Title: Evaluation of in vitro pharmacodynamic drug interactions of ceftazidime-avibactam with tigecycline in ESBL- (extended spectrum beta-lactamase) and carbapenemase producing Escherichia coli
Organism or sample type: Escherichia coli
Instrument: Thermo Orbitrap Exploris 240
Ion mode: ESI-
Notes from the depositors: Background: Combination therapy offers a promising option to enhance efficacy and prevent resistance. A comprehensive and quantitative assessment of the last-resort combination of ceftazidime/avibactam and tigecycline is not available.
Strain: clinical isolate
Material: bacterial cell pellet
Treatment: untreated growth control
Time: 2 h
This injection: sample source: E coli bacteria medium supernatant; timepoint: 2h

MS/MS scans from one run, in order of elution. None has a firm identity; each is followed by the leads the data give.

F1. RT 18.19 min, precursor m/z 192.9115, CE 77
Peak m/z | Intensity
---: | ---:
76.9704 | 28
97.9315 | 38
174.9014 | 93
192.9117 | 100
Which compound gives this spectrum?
Reads as inorganic or metal-containing ion. A better scan would help confirm this.

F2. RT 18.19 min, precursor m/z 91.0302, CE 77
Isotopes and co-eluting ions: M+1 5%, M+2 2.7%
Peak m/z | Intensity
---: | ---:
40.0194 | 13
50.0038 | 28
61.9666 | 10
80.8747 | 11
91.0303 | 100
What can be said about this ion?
The ion is C5H3N2-.

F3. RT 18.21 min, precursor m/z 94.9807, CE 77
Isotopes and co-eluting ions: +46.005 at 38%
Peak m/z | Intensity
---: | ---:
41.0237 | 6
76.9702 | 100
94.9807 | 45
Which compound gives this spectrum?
Tentative composition CH3O3S-.
Chance of each structure for CH4O3S [M-H]-: hydroxymethanesulfinic acid, O=S(O)CO 29% | C=S(=O)(O)O 16% | none of these 55%
Peak formulas, by exact mass: m/z 76.9702 CHO2S- (loss of H2O) | m/z 94.9807 CH3O3S- (precursor)

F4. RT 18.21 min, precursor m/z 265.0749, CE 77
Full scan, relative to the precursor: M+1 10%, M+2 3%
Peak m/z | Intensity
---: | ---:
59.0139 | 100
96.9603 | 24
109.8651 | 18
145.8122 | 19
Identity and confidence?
Tentative composition C10H17O6S-.
Peak formulas, by exact mass: m/z 59.0139 C2H3O2- | m/z 96.9603 HO4S- (loss of C10H16O2)

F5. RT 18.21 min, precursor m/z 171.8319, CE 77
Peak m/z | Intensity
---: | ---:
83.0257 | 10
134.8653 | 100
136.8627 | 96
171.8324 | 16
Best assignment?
Reads as inorganic or metal-containing ion. A better scan would help confirm this.

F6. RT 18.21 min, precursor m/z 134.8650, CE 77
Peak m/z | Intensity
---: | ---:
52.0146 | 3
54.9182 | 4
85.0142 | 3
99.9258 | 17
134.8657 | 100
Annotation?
Reads as inorganic or metal-containing ion. The spectrum may be mixed.

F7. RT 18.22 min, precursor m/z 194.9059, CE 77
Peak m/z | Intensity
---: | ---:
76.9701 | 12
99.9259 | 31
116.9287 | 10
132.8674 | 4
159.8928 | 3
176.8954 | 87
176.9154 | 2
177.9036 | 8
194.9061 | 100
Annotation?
Reads as inorganic or metal-containing ion.

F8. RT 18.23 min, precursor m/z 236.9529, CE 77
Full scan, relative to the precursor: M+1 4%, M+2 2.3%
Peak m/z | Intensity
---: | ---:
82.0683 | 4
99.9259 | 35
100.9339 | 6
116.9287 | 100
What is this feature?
Reads as inorganic or metal-containing ion. A better scan would help confirm this.

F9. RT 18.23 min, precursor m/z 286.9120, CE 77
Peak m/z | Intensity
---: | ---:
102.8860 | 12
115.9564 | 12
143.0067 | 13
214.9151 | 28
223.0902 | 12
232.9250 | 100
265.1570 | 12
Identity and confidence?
Reads as inorganic or metal-containing ion. A better scan would help confirm this.

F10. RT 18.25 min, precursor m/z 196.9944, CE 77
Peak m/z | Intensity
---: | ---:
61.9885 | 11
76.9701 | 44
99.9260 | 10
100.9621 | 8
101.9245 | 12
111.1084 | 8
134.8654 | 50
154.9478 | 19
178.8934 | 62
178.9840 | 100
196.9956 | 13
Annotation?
Reads as inorganic or metal-containing ion. The spectrum may be mixed.

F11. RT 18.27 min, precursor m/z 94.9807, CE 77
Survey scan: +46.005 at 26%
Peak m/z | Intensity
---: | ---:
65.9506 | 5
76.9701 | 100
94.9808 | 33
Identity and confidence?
The ion is CH3O3S-. A better scan would help confirm this.
Chance of each structure for CH4O3S [M-H]-: Methanesulfonic acid, CS(=O)(=O)O 22% | C=S(=O)(O)O 6% | hydroxymethanesulfinic acid, O=S(O)CO 3% | none of these 69%
Peak formulas, by exact mass: m/z 76.9701 CHO2S- (loss of H2O) | m/z 94.9808 CH3O3S- (precursor)

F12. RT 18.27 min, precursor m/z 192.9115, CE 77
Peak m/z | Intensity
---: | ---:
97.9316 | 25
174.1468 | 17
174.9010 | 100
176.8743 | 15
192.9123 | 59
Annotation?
Reads as inorganic or metal-containing ion.

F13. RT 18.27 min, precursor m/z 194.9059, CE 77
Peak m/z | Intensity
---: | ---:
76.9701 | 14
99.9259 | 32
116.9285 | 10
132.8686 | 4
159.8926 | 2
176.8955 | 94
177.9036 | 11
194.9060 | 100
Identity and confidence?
Reads as inorganic or metal-containing ion.

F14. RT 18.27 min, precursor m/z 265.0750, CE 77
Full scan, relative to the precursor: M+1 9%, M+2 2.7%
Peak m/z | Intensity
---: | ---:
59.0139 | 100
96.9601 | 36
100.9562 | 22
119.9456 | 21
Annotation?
Tentative composition C10H17O6S-.
Peak formulas, by exact mass: m/z 59.0139 C2H3O2- | m/z 96.9601 HO4S- (loss of C10H16O2)

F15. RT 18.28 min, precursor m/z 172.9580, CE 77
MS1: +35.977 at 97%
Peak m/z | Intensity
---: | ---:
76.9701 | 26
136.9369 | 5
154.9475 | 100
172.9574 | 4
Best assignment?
Tentative composition C2H5O5S2-. A better scan would help confirm this.
Peak formulas, by exact mass: m/z 76.9701 CHO2S- (loss of CH4O3S) | m/z 136.9369 C2HO3S2- (loss of 2 H2O) | m/z 154.9475 C2H3O4S2- (loss of H2O) | m/z 172.9574 C2H5O5S2- (precursor)

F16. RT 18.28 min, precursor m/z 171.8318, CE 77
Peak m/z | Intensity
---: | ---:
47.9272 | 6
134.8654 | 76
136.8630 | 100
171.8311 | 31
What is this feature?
Reads as inorganic or metal-containing ion. A better scan would help confirm this.

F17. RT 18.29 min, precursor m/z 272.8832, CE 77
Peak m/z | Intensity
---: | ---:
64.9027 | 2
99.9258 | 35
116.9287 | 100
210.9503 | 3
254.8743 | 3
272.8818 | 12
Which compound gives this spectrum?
Reads as inorganic or metal-containing ion. A better scan would help confirm this.

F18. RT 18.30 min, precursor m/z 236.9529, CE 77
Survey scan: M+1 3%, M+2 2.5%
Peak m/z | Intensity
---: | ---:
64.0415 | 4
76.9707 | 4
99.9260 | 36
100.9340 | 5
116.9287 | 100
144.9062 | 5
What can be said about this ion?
Reads as inorganic or metal-containing ion. A better scan would help confirm this.

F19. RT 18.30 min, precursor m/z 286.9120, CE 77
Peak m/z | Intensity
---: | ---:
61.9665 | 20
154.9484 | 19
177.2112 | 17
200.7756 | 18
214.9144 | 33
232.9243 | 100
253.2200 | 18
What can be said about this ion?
Reads as inorganic or metal-containing ion. A better scan would help confirm this.

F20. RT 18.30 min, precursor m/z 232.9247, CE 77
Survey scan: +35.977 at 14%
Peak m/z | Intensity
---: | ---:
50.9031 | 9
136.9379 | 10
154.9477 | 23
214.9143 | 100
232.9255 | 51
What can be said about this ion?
Reads as inorganic or metal-containing ion.

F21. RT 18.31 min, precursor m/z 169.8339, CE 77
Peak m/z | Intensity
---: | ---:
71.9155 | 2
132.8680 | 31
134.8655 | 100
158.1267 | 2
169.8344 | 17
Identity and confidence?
Reads as inorganic or metal-containing ion.

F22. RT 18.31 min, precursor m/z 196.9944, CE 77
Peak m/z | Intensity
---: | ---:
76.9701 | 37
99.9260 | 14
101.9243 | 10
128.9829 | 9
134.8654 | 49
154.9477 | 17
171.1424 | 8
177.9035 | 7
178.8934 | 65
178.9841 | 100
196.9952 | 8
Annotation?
Reads as inorganic or metal-containing ion. The spectrum may be mixed.

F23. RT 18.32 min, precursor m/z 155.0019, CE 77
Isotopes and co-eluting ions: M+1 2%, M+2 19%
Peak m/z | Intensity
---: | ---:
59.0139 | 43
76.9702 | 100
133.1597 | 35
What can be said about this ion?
Tentative composition C3H7O5S-.
Chance of each structure for C3H8O5S [M-H]-: methyl 2,2-dihydroxyethanesulfonate, COS(=O)(=O)CC(O)O 14% | none of these 86%
Peak formulas, by exact mass: m/z 59.0139 C2H3O2- (loss of CH4O3S) | m/z 76.9702 CHO2S- (loss of C2H6O3)

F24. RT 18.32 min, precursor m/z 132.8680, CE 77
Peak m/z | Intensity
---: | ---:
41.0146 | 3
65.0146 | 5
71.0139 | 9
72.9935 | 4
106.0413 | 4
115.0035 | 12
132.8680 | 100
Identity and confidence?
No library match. No formula scored well.

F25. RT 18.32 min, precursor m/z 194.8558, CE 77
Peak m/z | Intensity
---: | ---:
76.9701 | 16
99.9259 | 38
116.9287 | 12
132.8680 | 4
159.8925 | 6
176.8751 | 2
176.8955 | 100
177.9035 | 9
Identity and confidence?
Reads as inorganic or metal-containing ion. The spectrum may be mixed.
